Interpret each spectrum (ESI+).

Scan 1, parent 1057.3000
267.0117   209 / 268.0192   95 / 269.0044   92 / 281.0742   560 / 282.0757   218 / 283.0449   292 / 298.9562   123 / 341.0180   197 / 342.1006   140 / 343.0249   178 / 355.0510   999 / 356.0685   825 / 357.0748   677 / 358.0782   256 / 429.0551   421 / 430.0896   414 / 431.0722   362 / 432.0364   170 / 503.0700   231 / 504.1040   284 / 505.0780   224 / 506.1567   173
Likely siloxane background ion. This scan alone may not settle the call. Confidence 0.93. RT 25.0 min.

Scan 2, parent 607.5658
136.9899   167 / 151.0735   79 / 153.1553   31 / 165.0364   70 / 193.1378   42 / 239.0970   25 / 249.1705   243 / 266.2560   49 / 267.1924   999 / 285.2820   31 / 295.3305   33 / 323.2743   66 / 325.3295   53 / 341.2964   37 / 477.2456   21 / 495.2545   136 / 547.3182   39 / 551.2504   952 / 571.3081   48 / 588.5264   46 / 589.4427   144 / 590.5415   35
Ion formula probably C39H75O4+. This scan alone may not settle the call. Much of the strong signal is not assigned to this ion. RT 25.1 min.

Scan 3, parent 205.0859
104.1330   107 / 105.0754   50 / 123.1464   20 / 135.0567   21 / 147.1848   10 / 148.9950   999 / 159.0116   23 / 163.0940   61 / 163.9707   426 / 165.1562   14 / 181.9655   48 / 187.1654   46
Ion formula probably C12H13O3+. This scan alone may not settle the call. Much of the strong signal is not assigned to this ion. RT 25.1 min.

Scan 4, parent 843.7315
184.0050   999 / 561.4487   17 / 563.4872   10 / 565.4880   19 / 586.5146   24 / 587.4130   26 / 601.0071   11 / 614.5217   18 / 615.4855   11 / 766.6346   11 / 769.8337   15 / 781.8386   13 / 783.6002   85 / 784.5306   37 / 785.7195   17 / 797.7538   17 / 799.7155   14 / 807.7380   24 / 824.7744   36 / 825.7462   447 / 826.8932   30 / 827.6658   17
Ion formula probably C49H100N2O6P+. This scan alone may not settle the call. RT 25.1 min.

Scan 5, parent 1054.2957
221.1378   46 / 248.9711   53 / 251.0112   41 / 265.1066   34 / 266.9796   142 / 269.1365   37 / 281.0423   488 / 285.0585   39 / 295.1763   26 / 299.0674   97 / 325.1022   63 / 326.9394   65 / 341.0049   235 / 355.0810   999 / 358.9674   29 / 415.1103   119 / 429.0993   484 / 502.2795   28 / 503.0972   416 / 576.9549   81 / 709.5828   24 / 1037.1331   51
Likely siloxane background ion. This scan alone may not settle the call. Confidence 0.93. RT 25.1 min.

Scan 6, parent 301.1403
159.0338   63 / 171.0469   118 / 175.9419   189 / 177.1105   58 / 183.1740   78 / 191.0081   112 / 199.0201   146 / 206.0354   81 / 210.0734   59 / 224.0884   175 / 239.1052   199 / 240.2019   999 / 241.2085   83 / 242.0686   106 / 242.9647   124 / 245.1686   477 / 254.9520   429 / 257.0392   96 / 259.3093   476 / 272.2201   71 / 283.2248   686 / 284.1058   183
Composition C16H22NaO4+; not identified further. Another ion of the same compound would help confirm this. Much of the strong signal is not assigned to this ion. RT 25.2 min.

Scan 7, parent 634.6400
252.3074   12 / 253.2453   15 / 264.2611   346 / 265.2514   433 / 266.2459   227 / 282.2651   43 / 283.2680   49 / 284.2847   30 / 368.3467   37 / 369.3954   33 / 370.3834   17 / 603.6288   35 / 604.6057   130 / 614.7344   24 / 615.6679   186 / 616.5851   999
Ion formula probably C42H82NO2+. What was isolated is the M+2 isotope of that ion. RT 25.3 min.

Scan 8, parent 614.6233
264.2689   999 <C18H34N+> / 368.3893   17 / 614.6243   174 <precursor>
Probably Cer 42:1;O2, C42H83NO3, as [M+H-2H2O]+. Confidence 0.88. RT 25.3 min.

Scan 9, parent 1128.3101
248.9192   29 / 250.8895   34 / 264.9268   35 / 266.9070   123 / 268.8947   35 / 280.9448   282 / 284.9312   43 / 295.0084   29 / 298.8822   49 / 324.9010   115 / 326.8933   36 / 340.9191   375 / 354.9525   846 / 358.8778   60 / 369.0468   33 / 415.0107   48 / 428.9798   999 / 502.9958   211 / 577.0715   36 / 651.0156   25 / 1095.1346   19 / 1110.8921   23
Likely siloxane background ion. This scan alone may not settle the call. Confidence 0.93. RT 25.4 min.

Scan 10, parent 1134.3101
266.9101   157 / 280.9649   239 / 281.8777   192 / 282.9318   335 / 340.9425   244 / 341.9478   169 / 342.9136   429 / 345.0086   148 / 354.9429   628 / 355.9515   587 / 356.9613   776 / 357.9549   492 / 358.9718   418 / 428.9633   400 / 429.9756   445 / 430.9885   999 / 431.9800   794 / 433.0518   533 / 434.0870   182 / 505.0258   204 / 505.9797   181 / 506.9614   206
Likely siloxane background ion. This scan alone may not settle the call. Confidence 0.93. RT 25.4 min.

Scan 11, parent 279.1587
101.8984   12 / 125.8279   14 / 149.0235   999 <C8H5O3+> / 279.1590   25 <precursor>
Likely formula C16H22O4 ([M+H]+, ion C16H23O4+). Likely class: Benzene and substituted derivatives. Confidence 0.79. RT 25.4 min.
Structure candidates for C16H22O4 [M+H]+, most likely first: 0.27 Dibutyl phthalate, CCCCOC(=O)c1ccccc1C(=O)OCCCC; 0.06 Diisobutyl phthalate, CC(C)COC(=O)c1ccccc1C(=O)OCC(C)C; 0.06 Octyl hydrogen phthalate, CCCCCCCCOC(=O)c1ccccc1C(=O)O; 0.61 none of these

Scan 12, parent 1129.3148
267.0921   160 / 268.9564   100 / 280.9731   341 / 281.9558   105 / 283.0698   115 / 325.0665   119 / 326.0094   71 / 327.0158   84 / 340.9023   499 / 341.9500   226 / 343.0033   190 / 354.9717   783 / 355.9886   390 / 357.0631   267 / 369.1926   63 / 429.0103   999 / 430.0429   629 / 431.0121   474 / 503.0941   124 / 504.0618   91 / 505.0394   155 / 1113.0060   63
Likely siloxane background ion. This scan alone may not settle the call. Confidence 0.93. RT 25.5 min.

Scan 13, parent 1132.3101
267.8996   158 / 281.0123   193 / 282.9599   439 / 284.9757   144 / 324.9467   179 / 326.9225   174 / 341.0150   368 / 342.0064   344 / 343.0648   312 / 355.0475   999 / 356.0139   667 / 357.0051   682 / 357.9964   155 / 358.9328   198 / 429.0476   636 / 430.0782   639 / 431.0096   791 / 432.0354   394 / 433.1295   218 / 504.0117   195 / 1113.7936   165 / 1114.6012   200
Likely siloxane background ion. This scan alone may not settle the call. Confidence 0.93. RT 25.5 min.

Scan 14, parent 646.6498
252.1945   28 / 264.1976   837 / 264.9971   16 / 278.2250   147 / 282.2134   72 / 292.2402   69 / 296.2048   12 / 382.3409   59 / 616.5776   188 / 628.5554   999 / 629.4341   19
Composition C43H84NO2+; not identified further. This scan alone may not settle the call. Much of the strong signal is not assigned to this ion. RT 25.6 min.

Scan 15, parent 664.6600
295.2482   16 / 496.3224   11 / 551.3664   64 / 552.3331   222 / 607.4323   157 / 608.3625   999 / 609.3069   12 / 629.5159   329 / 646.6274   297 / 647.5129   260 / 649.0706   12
Ion formula probably C43H86NO3+. Much of the strong signal is not assigned to this ion. RT 25.7 min.

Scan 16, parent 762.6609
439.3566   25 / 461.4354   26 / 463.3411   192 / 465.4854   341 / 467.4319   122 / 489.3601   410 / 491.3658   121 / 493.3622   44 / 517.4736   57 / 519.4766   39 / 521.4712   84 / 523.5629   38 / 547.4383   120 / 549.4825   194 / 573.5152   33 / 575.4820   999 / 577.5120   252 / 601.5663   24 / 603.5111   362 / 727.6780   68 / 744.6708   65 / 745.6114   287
Composition C47H88NO6+; not identified further. This scan alone may not settle the call. Much of the strong signal is not assigned to this ion. RT 25.7 min.

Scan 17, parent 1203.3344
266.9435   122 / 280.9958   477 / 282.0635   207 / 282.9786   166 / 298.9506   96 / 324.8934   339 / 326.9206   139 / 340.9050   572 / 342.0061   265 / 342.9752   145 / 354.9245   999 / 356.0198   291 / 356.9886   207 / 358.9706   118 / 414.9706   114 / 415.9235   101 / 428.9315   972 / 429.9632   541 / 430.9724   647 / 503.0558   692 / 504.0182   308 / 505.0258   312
Likely siloxane background ion. This scan alone may not settle the call. Confidence 0.93. RT 25.7 min.

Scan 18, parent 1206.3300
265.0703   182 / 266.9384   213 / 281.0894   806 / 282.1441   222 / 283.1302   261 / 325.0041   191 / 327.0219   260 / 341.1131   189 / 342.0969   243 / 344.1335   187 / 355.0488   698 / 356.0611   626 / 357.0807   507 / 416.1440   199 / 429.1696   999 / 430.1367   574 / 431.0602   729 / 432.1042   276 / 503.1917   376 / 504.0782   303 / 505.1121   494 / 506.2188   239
Likely siloxane background ion. This scan alone may not settle the call. Confidence 0.93. RT 25.7 min.

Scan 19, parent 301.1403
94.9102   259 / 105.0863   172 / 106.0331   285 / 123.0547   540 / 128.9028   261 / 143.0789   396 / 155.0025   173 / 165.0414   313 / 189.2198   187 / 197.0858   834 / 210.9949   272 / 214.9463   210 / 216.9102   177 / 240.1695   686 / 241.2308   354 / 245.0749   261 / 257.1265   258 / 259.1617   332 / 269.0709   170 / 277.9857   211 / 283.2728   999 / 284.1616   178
Ion formula probably C16H22NaO4+. This scan alone may not settle the call. Much of the strong signal is not assigned to this ion. RT 25.8 min.

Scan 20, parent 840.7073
287.3130   36 / 519.4620   677 <C30H63O6+> / 521.4467   269 / 541.4103   50 / 543.4557   173 / 545.4683   194 / 547.4731   230 <C35H63O4+> / 569.4483   115 / 571.4828   42 / 573.4857   195 <C37H65O4+> / 595.4763   142 / 597.5002   114 / 599.4985   188 / 601.5061   78 / 623.4969   119 / 625.5795   49 / 763.5277   78 / 793.5276   109 / 805.6870   122 / 822.6456   42 / 823.7033   999 <C53H93NO5+•> / 840.7130   63 <precursor>
Ion formula probably C53H94NO6+. Likely class: Glycerolipids. Confidence 0.80. RT 25.9 min.

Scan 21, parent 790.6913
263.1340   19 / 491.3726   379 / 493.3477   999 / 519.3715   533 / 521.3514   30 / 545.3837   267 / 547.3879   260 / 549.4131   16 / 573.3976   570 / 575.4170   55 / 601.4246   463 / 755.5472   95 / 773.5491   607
Composition C49H92NO6+; not identified further. This scan alone may not settle the call. Much of the strong signal is not assigned to this ion. RT 26.0 min.

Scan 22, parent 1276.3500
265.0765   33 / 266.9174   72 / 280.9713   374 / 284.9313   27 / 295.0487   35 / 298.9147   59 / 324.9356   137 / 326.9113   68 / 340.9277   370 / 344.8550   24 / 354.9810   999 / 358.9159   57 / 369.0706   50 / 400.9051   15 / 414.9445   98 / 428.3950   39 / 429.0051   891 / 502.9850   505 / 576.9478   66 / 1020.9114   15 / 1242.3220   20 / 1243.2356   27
Likely siloxane background ion. This scan alone may not settle the call. Confidence 0.93. RT 26.0 min.

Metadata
MS platform: LTQ Velos ETD
Study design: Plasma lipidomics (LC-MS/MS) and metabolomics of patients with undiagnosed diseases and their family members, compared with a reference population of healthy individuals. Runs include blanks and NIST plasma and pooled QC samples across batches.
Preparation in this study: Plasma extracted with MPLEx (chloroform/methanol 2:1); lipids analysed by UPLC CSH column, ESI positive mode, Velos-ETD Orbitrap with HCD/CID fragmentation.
Method: LC-MS/MS lipidomics, positive mode
Run type: pooled QC
Project: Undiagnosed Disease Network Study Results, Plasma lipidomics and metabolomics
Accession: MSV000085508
